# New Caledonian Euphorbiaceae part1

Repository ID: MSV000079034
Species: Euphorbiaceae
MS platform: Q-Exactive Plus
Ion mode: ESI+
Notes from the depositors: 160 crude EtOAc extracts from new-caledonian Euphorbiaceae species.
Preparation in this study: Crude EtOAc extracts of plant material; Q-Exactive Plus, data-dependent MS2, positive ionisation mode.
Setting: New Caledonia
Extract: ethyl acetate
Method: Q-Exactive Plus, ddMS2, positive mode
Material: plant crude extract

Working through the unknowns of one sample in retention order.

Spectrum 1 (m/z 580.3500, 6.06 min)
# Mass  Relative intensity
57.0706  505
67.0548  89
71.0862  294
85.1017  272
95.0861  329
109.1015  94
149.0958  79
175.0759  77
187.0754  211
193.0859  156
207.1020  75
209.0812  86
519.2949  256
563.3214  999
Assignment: Small ions: 109.1015 C8H13+, 95.0861 C7H11+, 85.1017 C6H13+, 71.0862 C5H11+, 67.0548 C5H7+, 57.0706 C4H9+.

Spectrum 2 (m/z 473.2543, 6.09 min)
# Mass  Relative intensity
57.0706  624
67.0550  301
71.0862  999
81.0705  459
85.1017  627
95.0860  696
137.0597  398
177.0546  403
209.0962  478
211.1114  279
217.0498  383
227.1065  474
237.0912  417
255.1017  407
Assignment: Small ions: 95.0860 C7H11+, 85.1017 C6H13+, 81.0705 C6H9+, 71.0862 C5H11+, 67.0550 C5H7+, 57.0706 C4H9+.

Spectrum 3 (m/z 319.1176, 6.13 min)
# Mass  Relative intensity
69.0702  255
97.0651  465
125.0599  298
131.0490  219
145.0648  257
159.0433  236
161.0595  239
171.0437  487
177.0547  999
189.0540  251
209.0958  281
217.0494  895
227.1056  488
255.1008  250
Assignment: Small ions: 125.0599 C7H9O2+, 97.0651 C6H9O+, 69.0702 C5H9+.
